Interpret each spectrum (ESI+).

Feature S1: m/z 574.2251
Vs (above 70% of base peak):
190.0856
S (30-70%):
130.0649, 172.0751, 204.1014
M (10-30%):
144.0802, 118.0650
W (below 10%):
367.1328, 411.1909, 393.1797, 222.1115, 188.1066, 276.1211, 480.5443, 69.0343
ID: Fragments with one fitting formula: 130.0649 C9H8N+, 118.0650 C8H8N+. Retention time: 32.2 min.

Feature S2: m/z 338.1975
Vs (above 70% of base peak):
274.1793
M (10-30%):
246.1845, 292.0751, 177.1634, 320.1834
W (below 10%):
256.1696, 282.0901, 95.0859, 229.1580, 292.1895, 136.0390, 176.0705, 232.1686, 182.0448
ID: C18H28NO5+; most likely C18H27NO5 as [M+H]+. No structure assigned. Retention time: 32.2 min.
Peaks:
- m/z 95.0859 C7H11+
- m/z 136.0390 C7H6NO2+
- m/z 176.0705 C10H10NO2+
- m/z 177.1634 C13H21+
- m/z 182.0448 C8H8NO4+
- m/z 229.1580 C16H21O+
- m/z 232.1686 C15H22NO+
- m/z 246.1845 C16H24NO+ loss of C2H4O4
- m/z 256.1696 C17H22NO+ loss of CH6O4
- m/z 274.1793 C17H24NO2+ loss of CH2O2 + H2O
- m/z 292.1895 C17H26NO3+ loss of CH2O2
- m/z 320.1834 C18H26NO4+ loss of H2O

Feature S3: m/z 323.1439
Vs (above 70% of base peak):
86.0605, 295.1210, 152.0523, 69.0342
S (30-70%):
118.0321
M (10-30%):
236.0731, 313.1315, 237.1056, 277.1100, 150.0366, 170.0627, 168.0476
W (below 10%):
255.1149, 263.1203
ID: Tentative composition C16H23N2O3S+. Retention time: 32.3 min.
Peaks:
- m/z 69.0342 C4H5O+
- m/z 86.0605 C4H8NO+
- m/z 118.0321 C4H8NOS+
- m/z 150.0366 C8H8NS+
- m/z 152.0523 C8H10NS+
- m/z 168.0476 C8H10NOS+
- m/z 170.0627 C8H12NOS+
- m/z 236.0731 C12H14NO2S+ loss of C4H9NO
- m/z 237.1056 C12H17N2OS+ loss of C4H6O2
- m/z 263.1203 C14H19N2OS+ loss of C2H4O2

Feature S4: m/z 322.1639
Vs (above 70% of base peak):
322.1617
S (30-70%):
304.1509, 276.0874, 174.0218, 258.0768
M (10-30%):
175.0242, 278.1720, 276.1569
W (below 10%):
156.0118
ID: Mass differences fit H2O to 304.1509, CO2 to 278.1720, CH2O2 to 276.1569. Retention time: 32.3 min.

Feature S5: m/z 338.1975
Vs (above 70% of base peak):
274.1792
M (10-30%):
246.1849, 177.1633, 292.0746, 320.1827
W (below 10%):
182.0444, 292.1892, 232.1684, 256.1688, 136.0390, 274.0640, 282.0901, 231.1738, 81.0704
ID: C18H28NO5+; most likely C18H27NO5 as [M+H]+. No structure assigned. Retention time: 32.3 min.
Peaks:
- m/z 81.0704 C6H9+
- m/z 136.0390 C7H6NO2+
- m/z 177.1633 C13H21+
- m/z 182.0444 C8H8NO4+
- m/z 231.1738 C16H23O+
- m/z 232.1684 C15H22NO+
- m/z 246.1849 C16H24NO+ loss of C2H4O4
- m/z 256.1688 C17H22NO+ loss of CH6O4
- m/z 274.1792 C17H24NO2+ loss of CH2O2 + H2O
- m/z 292.1892 C17H26NO3+ loss of CH2O2
- m/z 320.1827 C18H26NO4+ loss of H2O

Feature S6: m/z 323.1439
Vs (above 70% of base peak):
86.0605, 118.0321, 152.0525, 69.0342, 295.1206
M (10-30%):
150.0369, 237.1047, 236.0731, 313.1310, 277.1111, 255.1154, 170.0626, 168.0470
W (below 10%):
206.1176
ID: Tentative composition C16H23N2O3S+. Retention time: 32.3 min.
Peaks:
- m/z 69.0342 C4H5O+
- m/z 86.0605 C4H8NO+
- m/z 118.0321 C4H8NOS+
- m/z 150.0369 C8H8NS+
- m/z 152.0525 C8H10NS+
- m/z 168.0470 C8H10NOS+
- m/z 170.0626 C8H12NOS+
- m/z 206.1176 C12H16NO2+
- m/z 236.0731 C12H14NO2S+ loss of C4H9NO
- m/z 237.1047 C12H17N2OS+ loss of C4H6O2
- m/z 255.1154 C12H19N2O2S+ loss of C4H4O

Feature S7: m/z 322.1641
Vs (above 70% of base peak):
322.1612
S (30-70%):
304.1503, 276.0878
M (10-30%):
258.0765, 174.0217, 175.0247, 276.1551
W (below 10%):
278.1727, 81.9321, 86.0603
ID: Mass differences fit H2O to 304.1503, CO2 to 278.1727. Fragments with one fitting formula: 86.0603 C4H8NO+. Retention time: 32.3 min.

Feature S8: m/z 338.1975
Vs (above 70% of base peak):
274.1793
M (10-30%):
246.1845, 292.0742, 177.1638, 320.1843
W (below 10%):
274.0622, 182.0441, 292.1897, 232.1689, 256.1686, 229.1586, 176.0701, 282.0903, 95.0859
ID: C18H28NO5+; most likely C18H27NO5 as [M+H]+. No structure assigned. Retention time: 32.3 min.
Peaks:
- m/z 95.0859 C7H11+
- m/z 176.0701 C10H10NO2+
- m/z 177.1638 C13H21+
- m/z 182.0441 C8H8NO4+
- m/z 229.1586 C16H21O+
- m/z 232.1689 C15H22NO+
- m/z 246.1845 C16H24NO+ loss of C2H4O4
- m/z 256.1686 C17H22NO+ loss of CH6O4
- m/z 274.1793 C17H24NO2+ loss of CH2O2 + H2O
- m/z 292.1897 C17H26NO3+ loss of CH2O2
- m/z 320.1843 C18H26NO4+ loss of H2O

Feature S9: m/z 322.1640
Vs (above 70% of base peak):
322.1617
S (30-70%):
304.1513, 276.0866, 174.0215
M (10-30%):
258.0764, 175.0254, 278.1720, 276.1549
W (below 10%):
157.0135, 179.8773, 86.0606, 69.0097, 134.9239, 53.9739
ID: Mass differences fit H2O to 304.1513, CO2 to 278.1720. Fragments with one fitting formula: 86.0606 C4H8NO+, 69.0097 C2HN2O+. Retention time: 32.3 min.

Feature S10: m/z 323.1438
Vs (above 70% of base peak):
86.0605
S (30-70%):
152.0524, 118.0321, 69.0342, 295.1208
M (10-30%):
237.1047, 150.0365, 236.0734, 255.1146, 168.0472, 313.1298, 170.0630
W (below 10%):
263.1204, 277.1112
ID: Tentative composition C16H23N2O3S+. Retention time: 32.3 min.
Peaks:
- m/z 69.0342 C4H5O+
- m/z 86.0605 C4H8NO+
- m/z 118.0321 C4H8NOS+
- m/z 150.0365 C8H8NS+
- m/z 152.0524 C8H10NS+
- m/z 168.0472 C8H10NOS+
- m/z 170.0630 C8H12NOS+
- m/z 236.0734 C12H14NO2S+ loss of C4H9NO
- m/z 237.1047 C12H17N2OS+ loss of C4H6O2
- m/z 263.1204 C14H19N2OS+ loss of C2H4O2

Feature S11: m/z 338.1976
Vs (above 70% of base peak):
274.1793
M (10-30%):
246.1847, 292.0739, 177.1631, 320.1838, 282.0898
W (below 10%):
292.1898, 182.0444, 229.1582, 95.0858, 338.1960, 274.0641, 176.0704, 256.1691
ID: C18H28NO5+; most likely C18H27NO5 as [M+H]+. No structure assigned. Retention time: 32.3 min.
Peaks:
- m/z 95.0858 C7H11+
- m/z 176.0704 C10H10NO2+
- m/z 177.1631 C13H21+
- m/z 182.0444 C8H8NO4+
- m/z 229.1582 C16H21O+
- m/z 246.1847 C16H24NO+ loss of C2H4O4
- m/z 256.1691 C17H22NO+ loss of CH6O4
- m/z 274.1793 C17H24NO2+ loss of CH2O2 + H2O
- m/z 292.1898 C17H26NO3+ loss of CH2O2
- m/z 320.1838 C18H26NO4+ loss of H2O
- m/z 338.1960 C18H28NO5+ (precursor)

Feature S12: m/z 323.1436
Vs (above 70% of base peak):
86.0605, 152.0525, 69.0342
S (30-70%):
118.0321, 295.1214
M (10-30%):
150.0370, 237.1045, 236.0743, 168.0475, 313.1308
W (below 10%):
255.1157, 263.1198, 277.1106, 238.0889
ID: Tentative composition C16H23N2O3S+. Retention time: 32.3 min.
Peaks:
- m/z 69.0342 C4H5O+
- m/z 86.0605 C4H8NO+
- m/z 118.0321 C4H8NOS+
- m/z 150.0370 C8H8NS+
- m/z 152.0525 C8H10NS+
- m/z 168.0475 C8H10NOS+
- m/z 236.0743 C12H14NO2S+ loss of C4H9NO
- m/z 237.1045 C12H17N2OS+ loss of C4H6O2
- m/z 238.0889 C12H16NO2S+ loss of C4H7NO
- m/z 255.1157 C12H19N2O2S+ loss of C4H4O
- m/z 263.1198 C14H19N2OS+ loss of C2H4O2

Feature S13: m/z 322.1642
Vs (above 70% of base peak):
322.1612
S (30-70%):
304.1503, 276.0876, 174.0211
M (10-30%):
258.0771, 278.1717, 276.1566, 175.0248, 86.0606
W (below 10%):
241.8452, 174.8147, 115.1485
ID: Mass differences fit H2O to 304.1503, CO2 to 278.1717, CH2O2 to 276.1566. Fragments with one fitting formula: 115.1485 C8H19+, 86.0606 C4H8NO+. Retention time: 32.3 min.

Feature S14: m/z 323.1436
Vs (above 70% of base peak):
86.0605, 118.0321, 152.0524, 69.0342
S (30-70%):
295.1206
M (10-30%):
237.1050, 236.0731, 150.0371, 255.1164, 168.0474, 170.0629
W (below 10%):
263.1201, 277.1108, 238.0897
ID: Tentative composition C16H23N2O3S+. Retention time: 32.4 min.
Peaks:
- m/z 69.0342 C4H5O+
- m/z 86.0605 C4H8NO+
- m/z 118.0321 C4H8NOS+
- m/z 150.0371 C8H8NS+
- m/z 152.0524 C8H10NS+
- m/z 168.0474 C8H10NOS+
- m/z 170.0629 C8H12NOS+
- m/z 236.0731 C12H14NO2S+ loss of C4H9NO
- m/z 237.1050 C12H17N2OS+ loss of C4H6O2
- m/z 238.0897 C12H16NO2S+ loss of C4H7NO
- m/z 255.1164 C12H19N2O2S+ loss of C4H4O
- m/z 263.1201 C14H19N2OS+ loss of C2H4O2

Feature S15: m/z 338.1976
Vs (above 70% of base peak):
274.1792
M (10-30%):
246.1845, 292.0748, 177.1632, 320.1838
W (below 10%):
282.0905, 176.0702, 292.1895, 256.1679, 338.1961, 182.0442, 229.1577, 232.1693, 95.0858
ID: C18H28NO5+; most likely C18H27NO5 as [M+H]+. No structure assigned. Retention time: 32.4 min.
Peaks:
- m/z 95.0858 C7H11+
- m/z 176.0702 C10H10NO2+
- m/z 177.1632 C13H21+
- m/z 182.0442 C8H8NO4+
- m/z 229.1577 C16H21O+
- m/z 232.1693 C15H22NO+
- m/z 246.1845 C16H24NO+ loss of C2H4O4
- m/z 256.1679 C17H22NO+ loss of CH6O4
- m/z 274.1792 C17H24NO2+ loss of CH2O2 + H2O
- m/z 292.1895 C17H26NO3+ loss of CH2O2
- m/z 320.1838 C18H26NO4+ loss of H2O
- m/z 338.1961 C18H28NO5+ (precursor)

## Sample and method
Source: Streptomyces coelicolor
Acquired on: Diones UltiMate 3000
Preparation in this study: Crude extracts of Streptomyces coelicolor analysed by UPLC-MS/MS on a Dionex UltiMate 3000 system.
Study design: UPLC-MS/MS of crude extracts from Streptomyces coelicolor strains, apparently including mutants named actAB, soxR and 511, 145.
Study: Streptomyces data August 2019
